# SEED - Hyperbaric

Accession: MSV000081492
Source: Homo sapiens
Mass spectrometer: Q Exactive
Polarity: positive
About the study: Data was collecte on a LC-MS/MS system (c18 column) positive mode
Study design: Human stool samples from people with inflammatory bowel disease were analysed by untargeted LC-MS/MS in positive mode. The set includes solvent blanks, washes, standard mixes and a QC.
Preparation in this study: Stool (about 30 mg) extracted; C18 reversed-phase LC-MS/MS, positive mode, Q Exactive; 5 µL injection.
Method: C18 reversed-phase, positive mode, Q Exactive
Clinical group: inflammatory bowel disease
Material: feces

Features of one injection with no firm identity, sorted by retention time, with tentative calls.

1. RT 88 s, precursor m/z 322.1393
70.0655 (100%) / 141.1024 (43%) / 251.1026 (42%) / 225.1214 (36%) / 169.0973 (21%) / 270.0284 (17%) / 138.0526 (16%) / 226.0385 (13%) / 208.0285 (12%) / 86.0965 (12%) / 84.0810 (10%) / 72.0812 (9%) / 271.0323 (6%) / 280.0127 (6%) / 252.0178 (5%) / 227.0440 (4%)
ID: By mass alone: 169.0973 C8H13N2O2+, 141.1024 C7H13N2O+, 86.0965 C5H12N+, 84.0810 C5H10N+, 72.0812 C4H10N+, 70.0655 C4H8N+. Ranked ion formulas (unconfirmed): C15H20N3O5+, score 0.41. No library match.

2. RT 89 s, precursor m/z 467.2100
120.0808 (100%) C8H10N+ / 237.1236 (60%) C12H17N2O3+ / 231.0974 (49%) C9H15N2O5+ / 203.1023 (48%) C8H15N2O4+ / 72.0811 (31%) C4H10N+ / 136.0759 (27%) C8H10NO+ / 140.0705 (20%) C7H10NO2+ / 90.0550 (18%) C3H8NO2+ / 143.1184 (17%) C7H15N2O+ / 74.0603 (14%) C3H8NO+ / 70.0655 (13%) C4H8N+ / 168.0656 (13%) C8H10NO3+ / 86.0965 (12%) C5H12N+ / 297.1070 (11%) / 110.0715 (10%) C5H8N3+ / 147.0766 (10%) C5H11N2O3+ / 102.0550 (9%) C4H8NO2+ / 101.0709 (9%) C4H9N2O+ / 185.0923 (9%) C8H13N2O3+ / 84.0812 (8%) C5H10N+ / 171.1132 (5%) C8H15N2O2+ / 129.1021 (5%) C6H13N2O+
ID: Best ion formula, uncertain: C19H32N4NaO8+. This ion alone may not settle the call. (p = 0.67)

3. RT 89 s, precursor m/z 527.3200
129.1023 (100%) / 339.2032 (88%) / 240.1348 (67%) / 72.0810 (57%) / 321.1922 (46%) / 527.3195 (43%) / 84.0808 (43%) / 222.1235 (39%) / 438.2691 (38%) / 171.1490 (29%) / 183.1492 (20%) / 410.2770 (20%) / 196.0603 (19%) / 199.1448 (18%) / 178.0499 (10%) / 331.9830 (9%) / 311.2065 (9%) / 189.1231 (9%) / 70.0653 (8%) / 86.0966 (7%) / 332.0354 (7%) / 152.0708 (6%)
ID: By mass alone: 152.0708 C8H10NO2+, 129.1023 C6H13N2O+, 86.0966 C5H12N+, 84.0808 C5H10N+, 72.0810 C4H10N+, 70.0653 C4H8N+. No formula scored well. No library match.

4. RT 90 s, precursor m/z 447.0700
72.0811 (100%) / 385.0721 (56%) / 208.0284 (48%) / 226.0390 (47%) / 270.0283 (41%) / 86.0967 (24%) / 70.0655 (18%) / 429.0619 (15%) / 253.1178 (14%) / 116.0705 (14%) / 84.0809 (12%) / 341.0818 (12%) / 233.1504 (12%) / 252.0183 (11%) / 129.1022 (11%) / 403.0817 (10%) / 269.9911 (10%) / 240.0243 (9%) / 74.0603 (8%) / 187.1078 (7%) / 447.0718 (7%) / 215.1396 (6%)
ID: By mass alone: 116.0705 C5H10NO2+, 86.0967 C5H12N+, 84.0809 C5H10N+, 74.0603 C3H8NO+, 72.0811 C4H10N+, 70.0655 C4H8N+. Ranked ion formulas (unconfirmed): C16H19N2O11S+, score 0.25. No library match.

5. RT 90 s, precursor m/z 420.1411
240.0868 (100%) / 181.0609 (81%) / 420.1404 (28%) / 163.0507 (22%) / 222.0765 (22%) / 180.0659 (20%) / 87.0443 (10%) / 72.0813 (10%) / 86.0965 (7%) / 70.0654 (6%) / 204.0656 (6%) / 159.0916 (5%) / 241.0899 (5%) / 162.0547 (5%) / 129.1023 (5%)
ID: By mass alone: 159.0916 C10H11N2+, 87.0443 C4H7O2+, 86.0965 C5H12N+, 72.0813 C4H10N+, 70.0654 C4H8N+. Ranked ion formulas (unconfirmed): C19H22N3O8+, score 0.31. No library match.

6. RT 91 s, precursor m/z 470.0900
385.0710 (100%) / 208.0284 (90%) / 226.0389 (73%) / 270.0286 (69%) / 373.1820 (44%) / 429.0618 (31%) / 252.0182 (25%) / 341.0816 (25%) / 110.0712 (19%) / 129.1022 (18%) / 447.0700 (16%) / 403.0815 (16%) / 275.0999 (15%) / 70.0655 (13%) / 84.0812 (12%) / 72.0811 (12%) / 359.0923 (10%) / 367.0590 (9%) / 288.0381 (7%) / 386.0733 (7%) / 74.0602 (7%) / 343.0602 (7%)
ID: By mass alone: 129.1022 C6H13N2O+, 110.0712 C5H8N3+, 84.0812 C5H10N+, 74.0602 C3H8NO+, 72.0811 C4H10N+, 70.0655 C4H8N+. No formula scored well. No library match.

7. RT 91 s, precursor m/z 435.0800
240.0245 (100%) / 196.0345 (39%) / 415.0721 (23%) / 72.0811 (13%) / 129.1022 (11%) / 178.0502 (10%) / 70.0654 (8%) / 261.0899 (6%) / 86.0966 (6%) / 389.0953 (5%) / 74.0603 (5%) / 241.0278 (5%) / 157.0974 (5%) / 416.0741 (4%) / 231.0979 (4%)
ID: By mass alone: 129.1022 C6H13N2O+, 86.0966 C5H12N+, 74.0603 C3H8NO+, 72.0811 C4H10N+, 70.0654 C4H8N+. Ranked ion formulas (unconfirmed): C20H14F3N2O6+, score 0.10. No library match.

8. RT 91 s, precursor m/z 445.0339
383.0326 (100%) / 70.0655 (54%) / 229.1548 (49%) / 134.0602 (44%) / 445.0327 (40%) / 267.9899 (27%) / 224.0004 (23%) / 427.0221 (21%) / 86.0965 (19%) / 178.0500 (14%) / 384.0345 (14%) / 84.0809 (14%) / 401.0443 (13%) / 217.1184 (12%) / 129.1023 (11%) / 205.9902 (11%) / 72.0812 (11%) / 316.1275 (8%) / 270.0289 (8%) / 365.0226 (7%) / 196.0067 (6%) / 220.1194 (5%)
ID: Mass differences fit H2O to 427.0221, CO2 to 401.0443. By mass alone: 129.1023 C6H13N2O+, 86.0965 C5H12N+, 84.0809 C5H10N+, 72.0812 C4H10N+, 70.0655 C4H8N+. No formula scored well. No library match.

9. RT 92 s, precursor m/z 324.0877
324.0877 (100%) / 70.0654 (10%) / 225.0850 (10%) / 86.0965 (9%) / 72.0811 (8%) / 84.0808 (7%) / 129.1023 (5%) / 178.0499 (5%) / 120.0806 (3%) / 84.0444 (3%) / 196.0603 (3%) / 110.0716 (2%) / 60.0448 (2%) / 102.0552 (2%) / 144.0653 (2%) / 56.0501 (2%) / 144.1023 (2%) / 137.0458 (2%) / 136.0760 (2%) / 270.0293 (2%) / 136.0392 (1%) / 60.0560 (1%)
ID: By mass alone: 144.1023 C7H14NO2+, 144.0653 C6H10NO3+, 137.0458 C5H5N4O+, 136.0760 C8H10NO+, 129.1023 C6H13N2O+, 120.0806 C8H10N+, 102.0552 C4H8NO2+, 86.0965 C5H12N+, 84.0808 C5H10N+, 84.0444 C4H6NO+, 72.0811 C4H10N+, 70.0654 C4H8N+, 60.0448 C2H6NO+, 56.0501 C3H6N+. No formula scored well. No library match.

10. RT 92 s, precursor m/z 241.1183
182.0271 (100%) / 70.0655 (66%) C4H8N+ / 110.0714 (60%) / 84.0809 (54%) C5H10N+ / 88.0394 (33%) C3H6NO2+ / 196.0601 (32%) C9H10NO4+ loss of C2H7N / 86.0965 (30%) C5H12N+ / 154.0325 (26%) / 178.0499 (23%) C9H8NO3+ loss of C2H9NO / 129.1024 (21%) C6H13N2O+ / 196.0329 (17%) / 224.0375 (12%) / 194.0812 (11%) C10H12NO3+ loss of CH5NO / 209.1035 (11%) / 72.0811 (10%) C4H10N+ / 153.0418 (9%) / 156.0772 (8%) / 130.0860 (5%) C6H12NO2+ / 201.1231 (5%) / 197.0381 (5%) / 194.9435 (5%) / 133.0318 (5%)
ID: Best ion formula, uncertain: C11H17N2O4+. This scan alone may not settle the call. (p = 0.79)

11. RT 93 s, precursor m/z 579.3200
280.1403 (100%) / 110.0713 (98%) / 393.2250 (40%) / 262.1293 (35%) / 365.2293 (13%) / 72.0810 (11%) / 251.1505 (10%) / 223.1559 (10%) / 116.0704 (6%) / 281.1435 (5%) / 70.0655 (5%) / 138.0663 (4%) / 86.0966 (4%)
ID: By mass alone: 116.0704 C5H10NO2+, 110.0713 C5H8N3+, 72.0810 C4H10N+, 70.0655 C4H8N+. No formula scored well. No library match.

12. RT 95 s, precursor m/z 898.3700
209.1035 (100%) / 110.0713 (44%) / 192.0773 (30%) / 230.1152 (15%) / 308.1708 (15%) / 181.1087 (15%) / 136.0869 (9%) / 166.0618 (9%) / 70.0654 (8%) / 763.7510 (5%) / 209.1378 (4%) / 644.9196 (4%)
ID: By mass alone: 136.0869 C7H10N3+, 110.0713 C5H8N3+, 70.0654 C4H8N+. No formula scored well. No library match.

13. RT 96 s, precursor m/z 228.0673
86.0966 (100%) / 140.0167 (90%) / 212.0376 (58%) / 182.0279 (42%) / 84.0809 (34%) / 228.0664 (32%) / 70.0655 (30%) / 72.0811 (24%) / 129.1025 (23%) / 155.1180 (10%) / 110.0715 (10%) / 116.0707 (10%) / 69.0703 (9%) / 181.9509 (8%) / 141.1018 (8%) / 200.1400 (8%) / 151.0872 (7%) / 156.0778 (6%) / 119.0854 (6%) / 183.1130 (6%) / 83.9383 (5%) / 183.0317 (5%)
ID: By mass alone: 151.0872 C8H11N2O+, 119.0854 C9H11+, 116.0707 C5H10NO2+, 86.0966 C5H12N+, 84.0809 C5H10N+, 72.0811 C4H10N+, 70.0655 C4H8N+. No formula scored well. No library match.

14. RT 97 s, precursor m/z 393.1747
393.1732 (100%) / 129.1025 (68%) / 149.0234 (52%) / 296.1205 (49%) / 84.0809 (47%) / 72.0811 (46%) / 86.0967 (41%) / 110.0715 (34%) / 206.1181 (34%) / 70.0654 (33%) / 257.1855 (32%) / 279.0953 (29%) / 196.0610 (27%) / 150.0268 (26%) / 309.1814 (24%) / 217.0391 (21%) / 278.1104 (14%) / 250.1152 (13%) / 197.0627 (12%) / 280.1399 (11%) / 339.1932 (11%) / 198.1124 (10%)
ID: By mass alone: 129.1025 C6H13N2O+, 86.0967 C5H12N+, 84.0809 C5H10N+, 72.0811 C4H10N+, 70.0654 C4H8N+. No formula scored well. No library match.

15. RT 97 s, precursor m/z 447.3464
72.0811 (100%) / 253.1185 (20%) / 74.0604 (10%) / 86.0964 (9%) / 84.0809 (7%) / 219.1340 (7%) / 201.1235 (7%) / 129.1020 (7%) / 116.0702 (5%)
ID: By mass alone: 116.0702 C5H10NO2+, 86.0964 C5H12N+, 84.0809 C5H10N+, 74.0604 C3H8NO+, 72.0811 C4H10N+. No formula scored well. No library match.
